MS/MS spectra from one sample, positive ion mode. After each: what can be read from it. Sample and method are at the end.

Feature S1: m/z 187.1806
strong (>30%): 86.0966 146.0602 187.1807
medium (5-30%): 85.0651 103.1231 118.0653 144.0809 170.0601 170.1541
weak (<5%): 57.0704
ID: C10H23N2O+; most likely C10H22N2O as [M+H]+. No structure assigned. Some main peaks are unassigned, so the spectrum may be mixed. Eluted at 1.0 min.

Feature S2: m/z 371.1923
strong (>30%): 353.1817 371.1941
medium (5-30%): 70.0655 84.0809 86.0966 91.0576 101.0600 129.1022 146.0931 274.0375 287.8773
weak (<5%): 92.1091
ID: Ion formula probably C16H27N4O6+. Another ion of the same compound would help confirm this. Eluted at 0.5 min.
Assigned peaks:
- 371.1941 = C16H27N4O6+ (precursor)
- 353.1817 = C16H25N4O5+
- 146.0931 = C5H12N3O2+
- 129.1022 = C6H13N2O+
- 101.0600 = C5H9O2+
- 86.0966 = C5H12N+
- 84.0809 = C5H10N+
- 70.0655 = C4H8N+

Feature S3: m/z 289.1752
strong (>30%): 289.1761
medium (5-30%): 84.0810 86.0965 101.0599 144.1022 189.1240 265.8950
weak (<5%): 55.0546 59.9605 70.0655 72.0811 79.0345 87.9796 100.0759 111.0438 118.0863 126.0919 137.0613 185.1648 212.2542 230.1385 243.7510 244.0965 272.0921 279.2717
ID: Ion formula probably C13H25N2O5+. Eluted at 0.6 min.
Assigned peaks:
- 289.1761 = C13H25N2O5+ (precursor)
- 230.1385 = C11H20NO4+
- 189.1240 = C8H17N2O3+
- 185.1648 = C10H21N2O+
- 144.1022 = C7H14NO2+
- 126.0919 = C7H12NO+
- 118.0863 = C5H12NO2+
- 111.0438 = C6H7O2+
- 101.0599 = C5H9O2+
- 100.0759 = C5H10NO+
- 86.0965 = C5H12N+
- 84.0810 = C5H10N+
- 72.0811 = C4H10N+
- 70.0655 = C4H8N+
- 55.0546 = C4H7+

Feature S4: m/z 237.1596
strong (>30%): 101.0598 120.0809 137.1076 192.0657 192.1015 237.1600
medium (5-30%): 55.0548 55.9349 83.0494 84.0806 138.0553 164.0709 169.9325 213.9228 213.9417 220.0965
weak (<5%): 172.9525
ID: Ion formula probably C13H21N2O2+. A better scan would help confirm this. Eluted at 0.6 min.
Assigned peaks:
- 237.1600 = C13H21N2O2+ (precursor)
- 192.1015 = C11H14NO2+
- 164.0709 = C9H10NO2+
- 138.0553 = C7H8NO2+
- 137.1076 = C8H13N2+
- 120.0809 = C8H10N+
- 101.0598 = C5H9O2+
- 84.0806 = C5H10N+
- 83.0494 = C5H7O+
- 55.0548 = C4H7+

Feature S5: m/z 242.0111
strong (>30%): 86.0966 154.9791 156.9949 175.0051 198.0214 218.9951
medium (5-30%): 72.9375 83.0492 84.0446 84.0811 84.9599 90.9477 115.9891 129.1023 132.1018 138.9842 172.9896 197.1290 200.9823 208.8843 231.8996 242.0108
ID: Likely iron adduct ion: FeC8H12NO4+. Eluted at 0.7 min.

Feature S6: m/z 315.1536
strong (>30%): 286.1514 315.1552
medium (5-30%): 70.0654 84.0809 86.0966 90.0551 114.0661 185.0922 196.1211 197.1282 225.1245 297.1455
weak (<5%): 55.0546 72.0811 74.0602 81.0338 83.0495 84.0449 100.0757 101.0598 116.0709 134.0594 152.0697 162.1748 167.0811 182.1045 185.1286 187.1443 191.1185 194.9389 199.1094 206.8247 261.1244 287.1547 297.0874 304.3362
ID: Ion formula probably C14H23N2O6+. Eluted at 0.6 min.
Assigned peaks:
- 315.1552 = C14H23N2O6+ (precursor)
- 297.1455 = C14H21N2O5+
- 286.1514 = C13H22N2O5+•
- 261.1244 = C14H17N2O3+
- 225.1245 = C11H17N2O3+
- 197.1282 = C10H17N2O2+
- 196.1211 = C10H16N2O2+•
- 191.1185 = C11H15N2O+
- 187.1443 = C9H19N2O2+
- 185.1286 = C9H17N2O2+
- 185.0922 = C8H13N2O3+
- 167.0811 = C8H11N2O2+
- 134.0594 = C8H8NO+
- 116.0709 = C5H10NO2+
- 101.0598 = C5H9O2+
- 100.0757 = C5H10NO+
- 90.0551 = C3H8NO2+
- 86.0966 = C5H12N+
- 84.0809 = C5H10N+
- 84.0449 = C4H6NO+
- 83.0495 = C5H7O+
- 81.0338 = C5H5O+
- 74.0602 = C3H8NO+
- 72.0811 = C4H10N+
- 70.0654 = C4H8N+
- 55.0546 = C4H7+

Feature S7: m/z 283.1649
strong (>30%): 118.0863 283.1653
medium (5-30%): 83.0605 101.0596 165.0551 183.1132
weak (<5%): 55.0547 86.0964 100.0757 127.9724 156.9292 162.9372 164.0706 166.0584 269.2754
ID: Formula candidates: C14H23N2O4+ (score 0.81, explains 78%). If right, neutral C14H22N2O4, [M+H]+. Assuming C14H23N2O4+: assigned ions: 183.1132 C9H15N2O2+, 165.0551 C9H9O3+, 164.0706 C9H10NO2+, 118.0863 C5H12NO2+, 101.0596 C5H9O2+, 100.0757 C5H10NO+, 86.0964 C5H12N+, 83.0605 C4H7N2+, 55.0547 C4H7+. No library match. Eluted at 1.0 min.

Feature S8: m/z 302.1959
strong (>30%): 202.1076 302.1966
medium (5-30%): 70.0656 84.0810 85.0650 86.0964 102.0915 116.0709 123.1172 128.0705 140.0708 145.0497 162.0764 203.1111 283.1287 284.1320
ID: Tentatively CC1(C)CC(O)CC(C)(C)N1CCOC(=O)CCC(=O)O (C15H27NO5, [M+H]+). Eluted at 0.5 min.
Structure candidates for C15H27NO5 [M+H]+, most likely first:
- CC1(C)CC(O)CC(C)(C)N1CCOC(=O)CCC(=O)O 0.70
- none of these 0.30
Assigned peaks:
- 302.1966 = C15H28NO5+ (precursor)
- 202.1076 = C9H16NO4+
- 162.0764 = C6H12NO4+
- 145.0497 = C6H9O4+
- 140.0708 = C7H10NO2+
- 128.0705 = C6H10NO2+
- 123.1172 = C9H15+
- 116.0709 = C5H10NO2+
- 102.0915 = C5H12NO+
- 86.0964 = C5H12N+
- 85.0650 = C5H9O+
- 84.0810 = C5H10N+
- 70.0656 = C4H8N+

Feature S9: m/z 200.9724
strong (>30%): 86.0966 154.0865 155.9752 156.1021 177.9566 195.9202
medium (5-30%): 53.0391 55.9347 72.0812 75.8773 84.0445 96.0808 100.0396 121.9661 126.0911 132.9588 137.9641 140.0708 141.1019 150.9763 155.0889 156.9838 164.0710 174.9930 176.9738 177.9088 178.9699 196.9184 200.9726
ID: Likely inorganic or metal-containing ion. A better scan would help confirm this. Eluted at 0.6 min.

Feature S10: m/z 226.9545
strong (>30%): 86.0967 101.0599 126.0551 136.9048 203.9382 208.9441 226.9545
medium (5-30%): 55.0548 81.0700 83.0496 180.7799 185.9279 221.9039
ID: Likely inorganic or metal-containing ion. A better scan would help confirm this. Eluted at 0.9 min.

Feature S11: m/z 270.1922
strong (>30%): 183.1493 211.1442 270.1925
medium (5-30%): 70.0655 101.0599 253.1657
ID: Tentatively cyclo(L-Leu-Arg), CC(C)CC1NC(=O)C(CCCNC(=N)N)NC1=O or a related isomer (C12H23N5O2, [M+H]+). Likely class: Carboxylic acids and derivatives. Eluted at 0.6 min.
Structure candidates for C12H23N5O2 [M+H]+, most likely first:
- cyclo(L-Leu-Arg), CC(C)CC1NC(=O)C(CCCNC(=N)N)NC1=O 0.44
- CCC(C)C1NC(=O)C(CCCNC(=N)N)NC1=O (in silico) 0.07
- none of these 0.49
Assigned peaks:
- 270.1925 = C12H24N5O2+ (precursor)
- 253.1657 = C12H21N4O2+
- 211.1442 = C11H19N2O2+
- 183.1493 = C10H19N2O+
- 101.0599 = C5H9O2+
- 70.0655 = C4H8N+

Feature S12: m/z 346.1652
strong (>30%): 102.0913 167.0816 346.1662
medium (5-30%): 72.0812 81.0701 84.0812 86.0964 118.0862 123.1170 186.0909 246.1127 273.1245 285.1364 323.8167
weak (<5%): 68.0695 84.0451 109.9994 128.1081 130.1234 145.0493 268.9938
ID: Low-mass fragments fit 123.1170 C9H15+, 118.0862 C5H12NO2+, 86.0964 C5H12N+, 84.0812 C5H10N+, 81.0701 C6H9+, 72.0812 C4H10N+. Formula: undetermined. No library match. Eluted at 0.9 min.

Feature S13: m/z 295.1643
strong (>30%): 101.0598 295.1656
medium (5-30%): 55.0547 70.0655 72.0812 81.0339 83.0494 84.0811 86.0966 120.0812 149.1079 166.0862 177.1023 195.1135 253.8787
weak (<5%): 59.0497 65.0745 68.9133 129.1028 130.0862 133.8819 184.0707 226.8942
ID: Ion formula probably C15H23N2O4+. Eluted at 0.6 min.
Assigned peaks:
- 295.1656 = C15H23N2O4+ (precursor)
- 195.1135 = C10H15N2O2+
- 177.1023 = C10H13N2O+
- 166.0862 = C9H12NO2+
- 149.1079 = C9H13N2+
- 130.0862 = C6H12NO2+
- 129.1028 = C6H13N2O+
- 120.0812 = C8H10N+
- 101.0598 = C5H9O2+
- 86.0966 = C5H12N+
- 84.0811 = C5H10N+
- 83.0494 = C5H7O+
- 81.0339 = C5H5O+
- 72.0812 = C4H10N+
- 70.0655 = C4H8N+
- 59.0497 = C3H7O+
- 55.0547 = C4H7+

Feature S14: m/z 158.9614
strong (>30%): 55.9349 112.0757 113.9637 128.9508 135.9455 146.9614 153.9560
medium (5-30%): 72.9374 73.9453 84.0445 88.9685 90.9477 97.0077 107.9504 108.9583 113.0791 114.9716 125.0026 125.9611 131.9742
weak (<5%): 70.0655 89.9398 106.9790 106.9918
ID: Likely iron adduct ion: FeC3H5NO3+. Eluted at 0.6 min.

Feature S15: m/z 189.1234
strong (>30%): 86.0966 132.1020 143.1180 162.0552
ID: C8H17N2O3+; most likely C8H16N2O3 as [M+H]+. No structure assigned. Likely class: Carboxylic acids and derivatives. Eluted at 0.6 min.
Structure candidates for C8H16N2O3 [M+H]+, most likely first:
- Gly-Leu, CC(C)CC(NC(=O)CN)C(=O)O 0.30
- Gly-Ile, CCC(C)C(NC(=O)CN)C(=O)O 0.05
- none of these 0.65
Assigned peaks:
- 143.1180 = C7H15N2O+
- 132.1020 = C6H14NO2+
- 86.0966 = C5H12N+

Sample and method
Source: Homo sapiens
Instrument: Q Exactive
Preparation in this study: Swabs extracted with 100% water, 50% or 90% ethanol, or 50% or 90% methanol; C18 reversed-phase UHPLC, Q Exactive, positive mode LC-MS/MS.
Material: feces
Method: C18 RP-UHPLC Q Exactive positive
Data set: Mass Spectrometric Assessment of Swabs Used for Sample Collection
